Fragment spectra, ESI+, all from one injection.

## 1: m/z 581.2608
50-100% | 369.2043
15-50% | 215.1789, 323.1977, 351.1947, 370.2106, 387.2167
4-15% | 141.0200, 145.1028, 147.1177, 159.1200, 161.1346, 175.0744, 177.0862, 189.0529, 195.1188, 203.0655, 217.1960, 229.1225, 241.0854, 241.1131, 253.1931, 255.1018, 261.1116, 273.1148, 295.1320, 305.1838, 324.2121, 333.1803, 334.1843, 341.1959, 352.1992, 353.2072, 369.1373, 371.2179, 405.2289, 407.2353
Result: Tentative composition C29H41O12+. Likely class: Steroids and steroid derivatives. Confidence 0.78. It comes off at 230 s.
Fragment ions: 405.2289: C23H33O6+ (C6H8O6 lost); 387.2167: C23H31O5+ (C6H10O7 lost); 371.2179: C23H31O4+; 369.2043: C23H29O4+; 369.1373: C14H25O11+; 353.2072: C23H29O3+; 351.1947: C23H27O3+; 341.1959: C18H29O6+; 323.1977: C22H27O2+; 295.1320: C19H19O3+; 261.1116: C15H17O4+; 255.1018: C16H15O3+; 253.1931: C19H25+; 241.0854: C15H13O3+; 229.1225: C15H17O2+; 217.1960: C16H25+; 215.1789: C16H23+; 189.0529: C11H9O3+; 175.0744: C11H11O2+; 147.1177: C11H15+

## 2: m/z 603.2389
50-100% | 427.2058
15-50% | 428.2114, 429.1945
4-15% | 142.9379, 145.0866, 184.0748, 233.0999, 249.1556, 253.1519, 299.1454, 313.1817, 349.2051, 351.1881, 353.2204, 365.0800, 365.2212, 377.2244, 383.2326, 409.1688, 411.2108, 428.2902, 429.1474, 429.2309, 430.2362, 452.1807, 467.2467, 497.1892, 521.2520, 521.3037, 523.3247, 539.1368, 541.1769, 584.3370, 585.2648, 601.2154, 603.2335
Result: Tentative composition C29H40NaO12+. Confidence 0.79. It comes off at 231 s.
Fragment ions: 603.2335: C29H40NaO12+ precursor; 429.1945: C17H33O12+ (C12H7Na lost); 429.1474: C21H26NaO8+ (C8H14O4 lost); 427.2058: C23H32NaO6+ (C6H8O6 lost); 411.2108: C23H32NaO5+ (C6H8O7 lost); 313.1817: C20H25O3+; 145.0866: C7H13O3+

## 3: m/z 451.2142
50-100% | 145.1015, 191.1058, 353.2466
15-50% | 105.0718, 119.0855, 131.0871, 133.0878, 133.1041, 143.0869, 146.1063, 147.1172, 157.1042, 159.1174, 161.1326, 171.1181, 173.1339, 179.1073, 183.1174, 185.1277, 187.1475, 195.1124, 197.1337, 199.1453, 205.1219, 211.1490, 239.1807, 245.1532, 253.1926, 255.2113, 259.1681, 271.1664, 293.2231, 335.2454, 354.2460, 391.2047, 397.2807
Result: Low-mass fragments fit 161.1326 C12H17+, 159.1174 C12H15+, 147.1172 C11H15+, 145.1015 C11H13+, 119.0855 C9H11+. It comes off at 240 s.

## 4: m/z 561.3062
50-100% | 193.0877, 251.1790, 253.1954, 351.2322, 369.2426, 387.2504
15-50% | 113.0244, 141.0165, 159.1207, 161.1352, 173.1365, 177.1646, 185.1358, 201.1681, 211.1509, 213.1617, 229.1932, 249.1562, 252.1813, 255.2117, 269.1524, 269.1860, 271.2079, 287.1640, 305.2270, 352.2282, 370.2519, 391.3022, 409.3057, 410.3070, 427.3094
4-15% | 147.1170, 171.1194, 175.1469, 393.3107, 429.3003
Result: Low-mass fragments fit 147.1170 C11H15+, 113.0244 C5H5O3+. It comes off at 249 s.

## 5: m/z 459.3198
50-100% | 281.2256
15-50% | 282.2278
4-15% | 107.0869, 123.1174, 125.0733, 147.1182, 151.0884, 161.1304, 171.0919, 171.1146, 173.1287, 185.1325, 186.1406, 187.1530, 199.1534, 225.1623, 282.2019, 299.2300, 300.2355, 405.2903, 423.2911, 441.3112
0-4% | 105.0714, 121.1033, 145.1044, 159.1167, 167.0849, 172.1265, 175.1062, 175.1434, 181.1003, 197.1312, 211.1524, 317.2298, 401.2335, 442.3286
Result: Tentative composition C27H43N2O4+. Confidence 0.80. It comes off at 250 s.
Fragment ions: 441.3112: C27H41N2O3+ (H2O lost); 405.2903: C27H37N2O+ (3 H2O lost); 299.2300: C16H31N2O3+ (C11H12O lost); 281.2256: C21H29+ (C6H14N2O4 lost); 225.1623: C17H21+; 185.1325: C14H17+; 173.1287: C8H17N2O2+; 171.0919: C11H11N2+; 123.1174: C9H15+; 107.0869: C8H11+
Structure candidates for C27H42N2O4 [M+H]+, most likely first: CC(=O)NC1CCC2(C)C(=CCC3C2CCC2(COC(C)=O)C(C(C)NC(C)=O)CCC32)C1 (0.22); CC(=O)NC1CCC2(C)C(CCC3C2CCC2(COC(C)=O)C(C(C)NC(C)=O)C=CC32)C1 (in silico) (0.03); not listed (0.75)

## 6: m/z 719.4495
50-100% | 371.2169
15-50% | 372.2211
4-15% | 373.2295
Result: Tentative composition C40H59N6O6+. This ion alone may not settle the call. Confidence 0.65. It comes off at 255 s.

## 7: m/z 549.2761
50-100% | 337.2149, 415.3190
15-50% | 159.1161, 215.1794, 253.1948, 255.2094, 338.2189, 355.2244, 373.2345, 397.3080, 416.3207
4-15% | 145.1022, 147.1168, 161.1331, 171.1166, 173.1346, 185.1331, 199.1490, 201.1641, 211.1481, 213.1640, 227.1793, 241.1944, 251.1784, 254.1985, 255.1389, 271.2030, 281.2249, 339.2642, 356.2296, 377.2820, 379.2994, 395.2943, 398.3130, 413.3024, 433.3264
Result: Low-mass fragments fit 161.1331 C12H17+, 147.1168 C11H15+. It comes off at 263 s.

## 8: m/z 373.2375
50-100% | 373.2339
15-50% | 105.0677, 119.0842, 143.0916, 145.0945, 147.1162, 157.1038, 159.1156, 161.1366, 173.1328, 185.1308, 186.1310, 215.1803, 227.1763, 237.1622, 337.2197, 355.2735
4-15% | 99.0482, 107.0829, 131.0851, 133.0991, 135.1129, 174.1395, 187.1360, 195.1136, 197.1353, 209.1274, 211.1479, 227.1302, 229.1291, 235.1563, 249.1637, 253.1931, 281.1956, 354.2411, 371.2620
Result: Tentative composition C23H33O4+. It comes off at 263 s.

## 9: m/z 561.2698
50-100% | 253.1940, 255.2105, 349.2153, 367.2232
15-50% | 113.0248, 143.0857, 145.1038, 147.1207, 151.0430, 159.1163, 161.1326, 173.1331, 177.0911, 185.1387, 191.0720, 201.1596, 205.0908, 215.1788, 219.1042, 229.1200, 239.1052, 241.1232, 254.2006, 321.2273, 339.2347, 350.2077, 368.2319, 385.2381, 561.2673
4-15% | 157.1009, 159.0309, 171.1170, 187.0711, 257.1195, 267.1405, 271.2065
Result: Tentative composition C30H41O10+. Confidence 0.55. It comes off at 275 s.
Fragment ions: 561.2673: C30H41O10+ precursor; 385.2381: C24H33O4+ (C6H8O6 lost); 367.2232: C24H31O3+ (C6H10O7 lost); 349.2153: C24H29O2+; 321.2273: C16H33O6+; 271.2065: C19H27O+; 255.2105: C19H27+; 253.1940: C19H25+; 241.1232: C16H17O2+; 239.1052: C16H15O2+; 229.1200: C15H17O2+; 215.1788: C16H23+; 177.0911: C11H13O2+; 173.1331: C13H17+; 171.1170: C13H15+; 161.1326: C12H17+; 159.1163: C12H15+; 157.1009: C12H13+; 143.0857: C11H11+

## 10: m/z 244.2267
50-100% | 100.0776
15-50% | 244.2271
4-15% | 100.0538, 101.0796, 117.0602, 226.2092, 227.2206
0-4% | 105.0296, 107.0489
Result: Ion formula C14H30NO2+; adduct and structure open. This scan alone may not settle the call. Some main peaks are unassigned, so the spectrum may be mixed. It comes off at 278 s.

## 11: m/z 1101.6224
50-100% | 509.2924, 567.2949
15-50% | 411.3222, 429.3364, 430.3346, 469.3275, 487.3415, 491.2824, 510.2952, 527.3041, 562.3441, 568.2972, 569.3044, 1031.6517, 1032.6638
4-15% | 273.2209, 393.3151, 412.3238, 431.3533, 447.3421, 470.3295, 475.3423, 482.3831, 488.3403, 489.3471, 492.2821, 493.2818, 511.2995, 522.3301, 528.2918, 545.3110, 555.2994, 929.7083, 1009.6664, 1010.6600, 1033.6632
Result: Tentative composition C55H98NaO16S2+. This ion alone may not settle the call. Confidence 0.74. It comes off at 290 s.
Fragment ions: 1009.6664: C54H98NaO13S+ (CO3S lost); 929.7083: C54H98NaO10+ (CO6S2 lost)

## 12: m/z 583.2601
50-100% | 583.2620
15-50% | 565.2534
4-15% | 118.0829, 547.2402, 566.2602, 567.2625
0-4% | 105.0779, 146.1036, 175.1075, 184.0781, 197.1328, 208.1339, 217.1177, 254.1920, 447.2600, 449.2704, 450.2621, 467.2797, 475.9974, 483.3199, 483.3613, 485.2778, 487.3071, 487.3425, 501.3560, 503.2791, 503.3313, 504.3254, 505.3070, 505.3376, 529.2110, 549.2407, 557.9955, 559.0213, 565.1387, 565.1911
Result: Precursor loses H2O to 565.2534, 2 H2O to 547.2402. It comes off at 295 s.

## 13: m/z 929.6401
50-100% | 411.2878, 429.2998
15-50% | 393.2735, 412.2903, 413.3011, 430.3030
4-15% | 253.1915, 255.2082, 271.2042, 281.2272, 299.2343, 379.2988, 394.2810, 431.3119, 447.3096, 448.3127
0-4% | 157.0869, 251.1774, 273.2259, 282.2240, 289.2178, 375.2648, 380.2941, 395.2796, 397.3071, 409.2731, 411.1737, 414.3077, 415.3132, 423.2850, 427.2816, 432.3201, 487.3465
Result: Tentative composition C54H89O12+. This ion alone may not settle the call. Confidence 0.83. It comes off at 296 s.
Fragment ions: 447.3096: C27H43O5+; 431.3119: C27H43O4+; 429.2998: C27H41O4+; 413.3011: C27H41O3+; 411.2878: C27H39O3+; 379.2988: C27H39O+; 299.2343: C21H31O+; 281.2272: C21H29+; 271.2042: C19H27O+; 255.2082: C19H27+

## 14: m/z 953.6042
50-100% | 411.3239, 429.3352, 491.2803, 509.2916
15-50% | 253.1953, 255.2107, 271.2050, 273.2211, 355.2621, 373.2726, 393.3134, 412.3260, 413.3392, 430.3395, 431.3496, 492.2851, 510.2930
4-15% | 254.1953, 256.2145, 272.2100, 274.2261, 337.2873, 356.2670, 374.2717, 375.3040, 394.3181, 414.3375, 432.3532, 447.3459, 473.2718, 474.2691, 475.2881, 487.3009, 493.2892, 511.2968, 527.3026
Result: [2M+Na]+ of C26H43NO6; probably glycocholic acid, CC(CCC(=O)NCC(=O)O)C1CCC2C3C(O)CC4CC(O)CCC4(C)C3CC(O)C12C or a near isomer. This ion alone may not settle the call. Confidence 0.74. It comes off at 297 s.
Fragment ions: 255.2107: C19H27+; 253.1953: C19H25+

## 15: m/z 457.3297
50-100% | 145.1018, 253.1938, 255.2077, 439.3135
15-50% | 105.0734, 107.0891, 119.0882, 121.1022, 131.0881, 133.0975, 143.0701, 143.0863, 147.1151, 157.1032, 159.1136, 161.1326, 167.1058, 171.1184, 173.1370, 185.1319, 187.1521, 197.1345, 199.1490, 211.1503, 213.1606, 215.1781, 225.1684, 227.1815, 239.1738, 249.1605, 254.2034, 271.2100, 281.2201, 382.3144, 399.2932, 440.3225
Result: Tentative composition C29H45O4+. It comes off at 304 s.

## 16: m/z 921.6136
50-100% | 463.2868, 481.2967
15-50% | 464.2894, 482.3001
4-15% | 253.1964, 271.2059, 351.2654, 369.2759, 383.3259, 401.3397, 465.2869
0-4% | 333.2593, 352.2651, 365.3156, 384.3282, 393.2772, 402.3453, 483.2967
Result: Ion formula C52H86N2NaO10+; adduct and structure open. This scan alone may not settle the call. Confidence 0.97. It comes off at 316 s.
Fragment ions: 271.2059: C19H27O+; 253.1964: C19H25+
Structure candidates for C26H43NO5 [2M+Na]+, most likely first: Glycoursodeoxycholic acid, CC(CCC(=O)NCC(=O)O)C1CCC2C3C(O)CC4CC(O)CCC4(C)C3CCC12C (0.30); glycodeoxycholic acid, CC(CCC(=O)NCC(=O)O)C1CCC2C3CCC4CC(O)CCC4(C)C3CC(O)C12C (0.10); Glycohyodeoxycholic acid, CC(CCC(=O)NCC(=O)O)C1CCC2C3CC(O)C4CC(O)CCC4(C)C3CCC12C (0.03); not listed (0.57)

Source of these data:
Source given for the study: animalia
Instrument: maXis
Preparation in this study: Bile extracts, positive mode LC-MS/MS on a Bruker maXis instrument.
Method: positive mode LC-MS/MS, maXis
Material: bile
Data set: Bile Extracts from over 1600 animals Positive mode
Tags: Bile Acids, Animals, Bile Salts
